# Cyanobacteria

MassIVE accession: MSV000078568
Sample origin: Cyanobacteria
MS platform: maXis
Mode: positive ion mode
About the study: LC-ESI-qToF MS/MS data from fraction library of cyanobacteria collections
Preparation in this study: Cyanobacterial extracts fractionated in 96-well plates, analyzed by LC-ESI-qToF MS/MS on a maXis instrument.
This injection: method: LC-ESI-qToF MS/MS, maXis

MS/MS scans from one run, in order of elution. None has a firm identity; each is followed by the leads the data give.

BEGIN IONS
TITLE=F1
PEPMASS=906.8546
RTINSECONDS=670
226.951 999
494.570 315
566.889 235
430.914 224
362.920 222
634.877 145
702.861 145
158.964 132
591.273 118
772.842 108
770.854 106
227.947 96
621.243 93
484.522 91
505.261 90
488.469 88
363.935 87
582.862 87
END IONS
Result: Ion formula probably C57H112NO6+. A better scan would help confirm this. Some main peaks are unassigned, so the spectrum may be mixed.

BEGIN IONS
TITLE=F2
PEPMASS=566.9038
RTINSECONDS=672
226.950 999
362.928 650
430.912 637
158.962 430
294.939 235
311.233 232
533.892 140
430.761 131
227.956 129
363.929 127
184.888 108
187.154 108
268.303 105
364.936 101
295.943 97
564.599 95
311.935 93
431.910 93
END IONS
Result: Likely inorganic or metal-containing ion. A better scan would help confirm this. Estimated probability 0.69.

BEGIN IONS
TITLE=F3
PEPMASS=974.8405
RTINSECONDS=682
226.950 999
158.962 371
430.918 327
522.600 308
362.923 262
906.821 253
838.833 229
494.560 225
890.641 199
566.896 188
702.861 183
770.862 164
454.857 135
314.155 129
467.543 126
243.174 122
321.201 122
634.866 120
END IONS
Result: Ion formula probably C58H113NNaO8+. Another ion of the same compound would help confirm this. Some main peaks are unassigned, so the spectrum may be mixed.

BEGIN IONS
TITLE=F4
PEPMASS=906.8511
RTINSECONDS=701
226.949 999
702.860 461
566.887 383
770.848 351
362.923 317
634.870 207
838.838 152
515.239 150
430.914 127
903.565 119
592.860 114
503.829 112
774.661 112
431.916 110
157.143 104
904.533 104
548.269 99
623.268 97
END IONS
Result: Ion formula probably C57H112NO6+. A better scan would help confirm this. Some main peaks are unassigned, so the spectrum may be mixed.

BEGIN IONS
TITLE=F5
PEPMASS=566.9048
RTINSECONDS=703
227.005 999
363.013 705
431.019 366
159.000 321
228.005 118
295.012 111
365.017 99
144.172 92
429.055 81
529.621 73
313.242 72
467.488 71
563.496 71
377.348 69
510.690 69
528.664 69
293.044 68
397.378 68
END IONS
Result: Likely inorganic or metal-containing ion. A better scan would help confirm this. Estimated probability 0.66.

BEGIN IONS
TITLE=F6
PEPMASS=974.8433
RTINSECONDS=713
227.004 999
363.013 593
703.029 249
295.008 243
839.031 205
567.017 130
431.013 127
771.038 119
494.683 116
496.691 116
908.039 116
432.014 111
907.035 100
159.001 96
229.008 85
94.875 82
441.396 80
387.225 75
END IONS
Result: Ion formula probably C58H113NNaO8+. Another ion of the same compound would help confirm this.

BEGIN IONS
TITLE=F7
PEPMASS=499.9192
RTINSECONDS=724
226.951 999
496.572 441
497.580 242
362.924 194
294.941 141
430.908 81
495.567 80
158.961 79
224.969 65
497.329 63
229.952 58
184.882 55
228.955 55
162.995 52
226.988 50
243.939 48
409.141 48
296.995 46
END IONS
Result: Likely inorganic or metal-containing ion. A better scan would help confirm this. Estimated probability 0.52.

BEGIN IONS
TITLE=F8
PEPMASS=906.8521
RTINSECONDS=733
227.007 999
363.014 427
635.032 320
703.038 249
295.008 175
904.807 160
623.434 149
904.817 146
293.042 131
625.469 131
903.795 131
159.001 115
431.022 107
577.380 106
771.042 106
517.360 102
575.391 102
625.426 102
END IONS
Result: Ion formula probably C57H112NO6+. Some main peaks are unassigned, so the spectrum may be mixed.

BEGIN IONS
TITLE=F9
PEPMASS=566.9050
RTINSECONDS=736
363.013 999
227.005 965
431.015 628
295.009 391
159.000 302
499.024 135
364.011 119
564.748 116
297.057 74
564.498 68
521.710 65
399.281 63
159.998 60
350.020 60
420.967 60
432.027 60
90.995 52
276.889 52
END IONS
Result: Likely inorganic or metal-containing ion. A better scan would help confirm this. Estimated probability 0.78.

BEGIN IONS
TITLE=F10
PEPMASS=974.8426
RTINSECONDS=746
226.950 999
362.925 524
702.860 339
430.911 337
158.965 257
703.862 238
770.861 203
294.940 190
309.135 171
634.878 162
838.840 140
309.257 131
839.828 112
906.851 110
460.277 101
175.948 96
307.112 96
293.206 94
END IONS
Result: Ion formula probably C58H113NNaO8+. Another ion of the same compound would help confirm this. Some main peaks are unassigned, so the spectrum may be mixed.
